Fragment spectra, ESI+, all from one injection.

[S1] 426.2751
# very strong, over 50%
301.1904 [C18H25N2O2+]
# strong, 15 to 50%
302.1944, 426.2759 [precursor]
# medium, 4 to 15%
122.0950, 178.0835, 180.1030, 227.1519, 272.1523, 300.1825 [C18H24N2O2+•]
# weak, up to 4%
126.0905, 150.0902, 202.1094, 241.1655, 257.1674, 303.1861, 410.3079
Interpretation: Ion formula probably C25H36N3O3+. Estimated probability 0.69. RT = 228 s

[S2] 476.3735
# very strong, over 50%
458.3617 [C29H48NO3+]
# strong, 15 to 50%
459.3640
# medium, 4 to 15%
112.0749 [C6H10NO+], 124.1147, 131.0868, 133.0614, 140.1066 [C8H14NO+], 145.0653 [C10H9O+], 156.0825, 159.1179, 161.1345, 215.0776, 227.1048, 281.2278, 299.0566, 299.2349 [C21H31O+], 317.2434, 421.2752
# weak, up to 4%
84.0819, 147.1197, 162.0934, 191.0384, 226.0563, 247.1661, 260.1197, 271.1421, 338.1420
Interpretation: Ion formula probably C29H50NO4+. A better scan would help confirm this. Estimated probability 0.82. RT = 228 s

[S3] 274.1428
# very strong, over 50%
189.0542 [C11H9O3+]
# strong, 15 to 50%
115.0544 [C9H7+], 147.0462, 161.0613, 171.0421
# medium, 4 to 15%
91.0568, 105.0713, 119.0491 [C8H7O+], 123.0454, 133.0642 [C9H9O+], 143.0494 [C10H7O+], 144.0535, 148.0453, 151.0990, 190.0594
# weak, up to 4%
115.0127, 122.0725, 175.0325, 176.1095, 181.9209, 255.1374
Interpretation: Ion formula probably C16H20NO3+. A better scan would help confirm this. Estimated probability 0.74. RT = 230 s

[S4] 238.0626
# very strong, over 50%
137.0151 [C8H6Cl+], 142.0635, 143.0723 [C10H9N+•], 165.0099 [C9H6ClO+]
# strong, 15 to 50%
102.0464 [C8H6+•], 128.0655, 129.0473 [C7H10Cl+], 138.0213, 139.0101, 167.0088, 178.0406 [C10H9ClN+], 180.0423, 206.0382
# medium, 4 to 15%
115.0532 [C9H7+], 116.0601, 117.0580, 138.9786, 140.0250, 140.0515, 144.0733, 155.0205, 166.0174, 167.9153, 170.0620, 171.0609, 189.0091 [C11H6ClO+], 207.0369, 208.0322
Interpretation: Ion formula probably C12H13ClNO2+. This spectrum alone may not be enough to confirm it. Estimated probability 0.74. RT = 233 s

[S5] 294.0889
# very strong, over 50%
149.0153 [C9H6Cl+], 220.0517 [C12H11ClNO+]
# strong, 15 to 50%
150.0180, 151.0119, 177.0091 [C10H6ClO+], 185.0804, 221.0545, 222.0488
# medium, 4 to 15%
108.0786, 115.0539 [C9H7+], 116.0581, 128.0480, 140.0462 [C4H11ClNO2+], 156.0815 [C11H10N+], 157.0878 [C11H11N+•], 162.0538 [C9H8NO2+], 164.0240, 170.0617, 182.0981, 184.0751 [C12H10NO+], 190.0420 [C11H9ClN+], 192.0219 [C10H7ClNO+], 192.0553, 194.0516, 212.0711 [C13H10NO2+], 213.0773 [C13H11NO2+•], 248.0465 [C13H11ClNO2+]
# weak, up to 4%
179.0098
Interpretation: Ion formula probably C15H17ClNO3+. Estimated probability 0.65. RT = 234 s

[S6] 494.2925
# very strong, over 50%
414.3366 [C27H44NO2+]
# strong, 15 to 50%
271.0992 [C13H19O4S+], 396.3245 [C27H42NO+], 415.3390, 494.2888 [precursor]
# medium, 4 to 15%
105.0727 [C5H13S+], 133.0618, 145.1008 [C11H13+], 149.0910, 151.0405, 256.2144, 274.2258, 397.3230, 413.3427
# weak, up to 4%
90.0357, 119.0819, 123.0454, 147.1183, 161.1344, 162.0923, 263.1241, 275.2217, 297.0738, 325.1236, 351.1770, 368.3338, 412.3433, 416.3507
Interpretation: C27H44NO5S+; most likely C27H43NO5S as [M+H]+. No structure assigned. Estimated probability 0.76. RT = 235 s

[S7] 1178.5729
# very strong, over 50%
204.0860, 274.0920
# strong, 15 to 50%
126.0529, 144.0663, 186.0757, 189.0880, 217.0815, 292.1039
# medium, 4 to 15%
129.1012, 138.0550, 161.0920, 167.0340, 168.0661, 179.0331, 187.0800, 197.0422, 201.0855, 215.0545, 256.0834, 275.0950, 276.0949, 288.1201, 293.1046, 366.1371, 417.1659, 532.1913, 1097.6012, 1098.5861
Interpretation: Low-mass fragments fit 168.0661 C8H10NO3+, 138.0550 C7H8NO2+. No confident formula. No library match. RT = 235 s

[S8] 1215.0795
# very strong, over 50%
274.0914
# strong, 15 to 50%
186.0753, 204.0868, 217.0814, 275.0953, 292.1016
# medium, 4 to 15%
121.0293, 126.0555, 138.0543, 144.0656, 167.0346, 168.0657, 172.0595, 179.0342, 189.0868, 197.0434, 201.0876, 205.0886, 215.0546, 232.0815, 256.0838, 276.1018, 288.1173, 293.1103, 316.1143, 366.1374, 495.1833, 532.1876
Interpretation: Low-mass fragments fit 168.0657 C8H10NO3+, 144.0656 C6H10NO3+, 126.0555 C6H8NO2+. No confident formula. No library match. RT = 236 s

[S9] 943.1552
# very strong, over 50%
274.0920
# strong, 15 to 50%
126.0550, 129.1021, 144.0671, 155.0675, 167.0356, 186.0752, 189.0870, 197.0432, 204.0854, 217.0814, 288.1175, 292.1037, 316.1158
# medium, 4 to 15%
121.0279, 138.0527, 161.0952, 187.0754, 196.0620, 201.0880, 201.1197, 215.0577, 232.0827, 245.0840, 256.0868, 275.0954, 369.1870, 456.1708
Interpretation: Low-mass fragments fit 126.0550 C6H8NO2+. No confident formula. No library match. RT = 236 s

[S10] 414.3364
# very strong, over 50%
414.3355 [precursor]
# strong, 15 to 50%
112.0764 [C6H10NO+]
# medium, 4 to 15%
140.1046, 161.1327 [C12H17+], 162.1362, 255.2117 [C19H27+], 273.2242
# weak, up to 4%
84.0825, 98.0949, 122.0606 [C7H8NO+], 123.0412, 148.1167, 159.1182, 161.0988, 163.1156, 164.1076 [C10H14NO+], 166.1185, 171.1162 [C13H15+], 178.1200, 208.0290, 209.0365, 215.1764, 274.2254, 385.3151, 394.3140, 396.3246 [C27H42NO+], 397.3193, 412.3192
Interpretation: Ion formula probably C27H44NO2+. Likely class: Steroids and steroid derivatives. Possibly formed in the source. Estimated probability 0.90. RT = 237 s

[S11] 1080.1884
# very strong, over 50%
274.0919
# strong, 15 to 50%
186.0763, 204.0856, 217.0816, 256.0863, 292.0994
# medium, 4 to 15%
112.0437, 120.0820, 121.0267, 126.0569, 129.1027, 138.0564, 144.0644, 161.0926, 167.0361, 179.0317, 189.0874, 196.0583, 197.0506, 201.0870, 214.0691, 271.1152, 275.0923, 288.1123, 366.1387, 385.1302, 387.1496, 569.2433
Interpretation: Low-mass fragments fit 144.0644 C6H10NO3+, 129.1027 C6H13N2O+. No confident formula. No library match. RT = 238 s

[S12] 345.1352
# very strong, over 50%
166.0775 [C13H10+•], 201.0461 [C13H10Cl+ (*C(c1ccccc1)c1ccc(Cl)cc1)]
# strong, 15 to 50%
165.0696 [C13H9+], 202.0486, 203.0428
# medium, 4 to 15%
167.0810
# weak, up to 4%
193.0755, 204.0444
Interpretation: Likely De(carboxymethoxy) cetirizine acetic acid, O=C(O)CN1CCN(C(c2ccccc2)c2ccc(Cl)cc2)CC1 (C19H21ClN2O2, [M+H]+). Likely class: Benzene and substituted derivatives. Estimated probability 0.78. RT = 240 s.
Possible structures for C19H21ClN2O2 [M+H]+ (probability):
  De(carboxymethoxy) cetirizine acetic acid, O=C(O)CN1CCN(C(c2ccccc2)c2ccc(Cl)cc2)CC1 (78%)
  none of these (22%)

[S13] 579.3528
# very strong, over 50%
422.2436 [C25H32N3O3+], 423.2519 [C27H35O4+]
# strong, 15 to 50%
299.1746 [C18H23N2O2+], 316.1175 [C17H18NO5+], 394.2105 [C23H28N3O3+], 424.2599 [C25H34N3O3+], 436.1729, 454.1853, 547.3233
# medium, 4 to 15%
299.1402 [C17H19N2O3+], 300.1801 [C15H26NO5+], 304.1170 [C16H18NO5+], 363.2305 [C25H31O2+], 364.2275 [C24H30NO2+], 395.2156, 408.2298, 425.2630, 437.1744, 548.3384, 561.2561, 579.3582 [precursor]
# weak, up to 4%
126.0899, 271.0954, 350.2194, 421.2404, 422.1735, 438.1748, 577.3226
Interpretation: Ion formula probably C33H47N4O5+. Estimated probability 0.75. RT = 240 s

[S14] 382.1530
# very strong, over 50%
182.0490
# strong, 15 to 50%
194.0494 [C7H8N5S+], 250.1118 [C11H16N5S+ (*n1cnc2c(NCC=C(C)C)nc(SC)nc21)]
# medium, 4 to 15%
183.0520, 184.0452 [C5H6N5O3+], 251.1137
# weak, up to 4%
134.0449, 382.1548 [precursor]
Interpretation: Likely CSc1nc(NCC=C(C)C)c2ncn(C3OC(CO)C(O)C3O)c2n1 (C16H23N5O4S, [M+H]+). Likely class: Purine nucleosides. Estimated probability 0.74. RT = 243 s.
Possible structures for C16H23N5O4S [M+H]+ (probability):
  CSc1nc(NCC=C(C)C)c2ncn(C3OC(CO)C(O)C3O)c2n1 (74%)
  none of these (26%)

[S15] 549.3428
# very strong, over 50%
300.1823 [C18H24N2O2+•]
# strong, 15 to 50%
299.1749 [C18H23N2O2+], 301.1857, 425.2657, 549.3431 [precursor]
# medium, 4 to 15%
424.2589 [C25H34N3O3+], 426.2700
# weak, up to 4%
302.1893
Interpretation: C32H45N4O4+; most likely C32H44N4O4 as [M+H]+. No structure assigned. Likely class: Tetrapyrroles and derivatives. A better scan would help confirm this. Estimated probability 0.87. RT = 244 s

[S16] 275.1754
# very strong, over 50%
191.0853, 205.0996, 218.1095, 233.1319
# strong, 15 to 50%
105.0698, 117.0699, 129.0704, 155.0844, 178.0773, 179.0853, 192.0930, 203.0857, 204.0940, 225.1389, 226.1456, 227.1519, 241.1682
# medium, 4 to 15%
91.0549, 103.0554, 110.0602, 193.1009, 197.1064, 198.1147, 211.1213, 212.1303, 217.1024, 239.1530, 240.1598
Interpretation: Neutral losses: 2 H2O to 239.1530. Low-mass fragments fit 129.0704 C10H9+, 117.0699 C9H9+, 110.0602 C6H8NO+, 105.0698 C8H9+, 91.0549 C7H7+. No confident formula. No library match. RT = 245 s

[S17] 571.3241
# very strong, over 50%
321.1573, 322.1636, 323.1712, 446.2397 [C25H33N3NaO3+], 448.2545 [C25H35N3NaO3+], 571.3235 [precursor]
# strong, 15 to 50%
148.0722, 447.2446 [C31H31N2O+]
# medium, 4 to 15%
146.0595 [C9H8NO+], 149.0761, 168.1007 [C9H14NO2+], 180.1073, 202.0832, 255.1856 [C17H23N2+], 279.1520, 300.1831, 301.1679, 309.1658, 315.1638, 324.1675, 354.1635, 402.2514, 403.2567, 427.9903, 435.2546, 449.2623 [C25H36N3NaO3+•], 527.3381 [C31H44N4NaO2+], 528.3371
Interpretation: Ion formula probably C32H44N4NaO4+. Estimated probability 0.66. RT = 245 s

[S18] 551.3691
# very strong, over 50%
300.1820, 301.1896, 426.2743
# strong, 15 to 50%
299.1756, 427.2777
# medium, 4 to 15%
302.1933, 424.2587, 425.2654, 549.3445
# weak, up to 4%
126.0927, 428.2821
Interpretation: Candidate ion formulas, none certain: C30H51N2O7+ 0.26. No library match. RT = 248 s

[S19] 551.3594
# very strong, over 50%
301.1903 [C18H25N2O2+], 426.2741 [C25H36N3O3+]
# strong, 15 to 50%
427.2774, 551.3586 [precursor]
# medium, 4 to 15%
299.1745 [C18H23N2O2+], 300.1822 [C18H24N2O2+•], 302.1932
# weak, up to 4%
126.0913, 180.1017, 428.2804
Interpretation: Ion formula probably C32H47N4O4+. Estimated probability 0.50. RT = 250 s

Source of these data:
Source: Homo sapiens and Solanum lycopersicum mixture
Acquired on: maXis
Study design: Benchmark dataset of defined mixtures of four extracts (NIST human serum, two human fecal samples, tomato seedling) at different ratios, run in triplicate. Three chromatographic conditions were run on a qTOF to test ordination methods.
This injection: material: mixture of human serum (NIST SRM 1950), human fecal extracts and tomato seedling extract; extract: 70/30 methanol/water, SPE Oasis HLB; serum percent: 25
Dataset: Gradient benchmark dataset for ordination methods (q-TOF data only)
